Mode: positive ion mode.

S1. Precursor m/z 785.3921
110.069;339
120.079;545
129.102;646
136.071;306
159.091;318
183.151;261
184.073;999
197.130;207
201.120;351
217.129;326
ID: Low-mass fragments fit 159.091 C10H11N2+, 129.102 C6H13N2O+. Possible markers: 159.091 (tryptophan immonium). Retention 5.5 min.

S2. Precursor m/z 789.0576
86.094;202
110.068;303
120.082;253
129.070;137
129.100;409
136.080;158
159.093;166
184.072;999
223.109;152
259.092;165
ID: Low-mass fragments fit 129.070 C10H9+. Retention 5.6 min.

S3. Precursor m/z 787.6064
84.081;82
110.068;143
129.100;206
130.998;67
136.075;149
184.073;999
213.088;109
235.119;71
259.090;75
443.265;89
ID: Ion formula probably C44H85NO8P+. The selected precursor is its M+1 isotope peak. Estimated probability 0.59. Retention 5.7 min.

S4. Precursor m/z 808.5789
86.092;126
146.983;341 C4H4O4P+
184.071;999
249.256;68 C18H33+
603.531;102 C39H71O4+
625.533;87
749.485;65
749.529;116 C43H76NO7P+•
750.553;71
808.568;129
ID: Ion formula probably C46H83NO8P+. A better scan would help confirm this. Estimated probability 0.63. Retention 7.3 min.

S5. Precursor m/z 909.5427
184.072;270
204.088;116
274.085;103
283.018;999
546.350;101
627.535;574 C41H71O4+
628.543;415 C41H72O4+•
629.549;101
649.530;105
909.546;184
ID: Likely the lipid PI 38:4 (C47H83O13P, [M+Na]+). Estimated probability 0.76. Retention 7.5 min.

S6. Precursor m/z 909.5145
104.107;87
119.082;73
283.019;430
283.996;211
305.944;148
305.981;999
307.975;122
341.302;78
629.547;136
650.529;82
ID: Low-mass fragments fit 104.107 C5H14NO+. Retention 9.4 min.

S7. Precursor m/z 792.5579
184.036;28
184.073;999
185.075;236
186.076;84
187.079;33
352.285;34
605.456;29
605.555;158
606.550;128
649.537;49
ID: Ion formula probably C45H79NO8P+. Retention 9.4 min.

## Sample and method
Sample origin: Mus musculus
Mass spectrometer: maXis
Material: esophagus
Health: healthy
Treatment: gavage of Glycocholic acid
Extract: methanol-water (7:3)
Method: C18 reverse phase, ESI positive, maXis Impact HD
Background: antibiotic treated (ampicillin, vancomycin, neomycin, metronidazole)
Title: Antibiotic Mice All Tissue
Keywords: Antibiotics, Bile Acids, Mice tissue
